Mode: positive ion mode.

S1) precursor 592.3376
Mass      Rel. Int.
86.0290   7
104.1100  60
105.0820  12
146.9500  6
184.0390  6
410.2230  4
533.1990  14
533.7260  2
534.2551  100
Composition C30H52NNaO7P+; not identified further. This scan alone may not settle the call. Retention time: 15.6 min.

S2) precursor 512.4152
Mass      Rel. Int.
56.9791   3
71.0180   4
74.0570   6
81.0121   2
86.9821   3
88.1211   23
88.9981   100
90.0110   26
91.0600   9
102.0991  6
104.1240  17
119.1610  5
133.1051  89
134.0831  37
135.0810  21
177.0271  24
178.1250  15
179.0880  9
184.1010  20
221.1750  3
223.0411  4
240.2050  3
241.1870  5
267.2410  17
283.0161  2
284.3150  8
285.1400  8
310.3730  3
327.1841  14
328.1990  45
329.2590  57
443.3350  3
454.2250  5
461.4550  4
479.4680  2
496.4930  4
Composition C26H58NO8+; not identified further. This scan alone may not settle the call. Much of the strong signal is not assigned to this ion. Retention time: 15.6 min.

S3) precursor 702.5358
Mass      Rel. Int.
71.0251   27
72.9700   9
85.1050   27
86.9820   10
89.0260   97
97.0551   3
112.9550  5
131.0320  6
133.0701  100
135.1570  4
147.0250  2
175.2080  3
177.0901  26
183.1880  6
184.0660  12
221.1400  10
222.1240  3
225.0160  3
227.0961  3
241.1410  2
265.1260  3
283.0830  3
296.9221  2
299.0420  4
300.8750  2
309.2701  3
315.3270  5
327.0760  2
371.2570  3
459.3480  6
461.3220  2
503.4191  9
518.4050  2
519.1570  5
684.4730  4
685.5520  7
Composition C35H76NO12+; not identified further. This scan alone may not settle the call. Retention time: 15.6 min.

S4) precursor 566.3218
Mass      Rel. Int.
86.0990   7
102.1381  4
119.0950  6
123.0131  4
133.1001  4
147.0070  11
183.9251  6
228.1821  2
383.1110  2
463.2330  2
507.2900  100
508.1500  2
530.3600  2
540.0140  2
Ion formula probably C28H50NNaO7P+. This ion alone may not settle the call. Retention time: 15.6 min.

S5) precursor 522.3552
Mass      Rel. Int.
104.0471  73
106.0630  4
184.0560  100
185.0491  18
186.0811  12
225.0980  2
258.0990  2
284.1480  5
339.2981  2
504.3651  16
Ion formula probably C26H53NO7P+. This scan alone may not settle the call. Retention time: 15.6 min.

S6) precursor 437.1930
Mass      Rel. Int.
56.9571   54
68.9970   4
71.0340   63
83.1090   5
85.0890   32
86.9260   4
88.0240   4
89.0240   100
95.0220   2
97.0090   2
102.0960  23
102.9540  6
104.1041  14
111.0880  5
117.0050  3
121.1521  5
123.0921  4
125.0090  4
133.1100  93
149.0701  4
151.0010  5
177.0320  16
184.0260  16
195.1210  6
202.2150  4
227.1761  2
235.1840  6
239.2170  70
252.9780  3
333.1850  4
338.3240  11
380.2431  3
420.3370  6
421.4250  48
Ion formula probably C24H30NaO6+. This scan alone may not settle the call. Much of the strong signal is not assigned to this ion. Retention time: 15.6 min.

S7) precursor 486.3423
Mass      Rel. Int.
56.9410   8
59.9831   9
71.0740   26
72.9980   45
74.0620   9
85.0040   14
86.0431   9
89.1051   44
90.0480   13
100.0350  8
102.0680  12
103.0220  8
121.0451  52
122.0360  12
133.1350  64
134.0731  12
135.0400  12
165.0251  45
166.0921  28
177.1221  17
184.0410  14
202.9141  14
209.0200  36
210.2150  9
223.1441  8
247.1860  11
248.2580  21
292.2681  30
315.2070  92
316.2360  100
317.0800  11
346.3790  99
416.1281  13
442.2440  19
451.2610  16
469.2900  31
Ion formula probably C26H48NO7+. This scan alone may not settle the call. Much of the strong signal is not assigned to this ion. Retention time: 15.6 min.

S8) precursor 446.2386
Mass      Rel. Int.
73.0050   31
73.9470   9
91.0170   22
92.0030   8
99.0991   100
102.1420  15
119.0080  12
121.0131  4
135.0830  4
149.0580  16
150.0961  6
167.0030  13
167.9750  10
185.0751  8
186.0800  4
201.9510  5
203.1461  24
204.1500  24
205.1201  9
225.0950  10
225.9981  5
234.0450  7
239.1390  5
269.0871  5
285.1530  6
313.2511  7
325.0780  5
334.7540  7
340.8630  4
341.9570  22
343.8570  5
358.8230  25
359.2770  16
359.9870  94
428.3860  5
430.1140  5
Ion formula probably C21H36NO9+. Much of the strong signal is not assigned to this ion. Retention time: 15.6 min.

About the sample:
Organism or sample type: Homo sapiens
Instrument: Orbitrap Eclipse
Preparation in this study: NIST SRM 1950 plasma lipid extract, capillary nanoLC, nanoelectrospray, Orbitrap Eclipse; data-dependent MS/MS acquired in Orbitrap or linear ion trap.
Sample: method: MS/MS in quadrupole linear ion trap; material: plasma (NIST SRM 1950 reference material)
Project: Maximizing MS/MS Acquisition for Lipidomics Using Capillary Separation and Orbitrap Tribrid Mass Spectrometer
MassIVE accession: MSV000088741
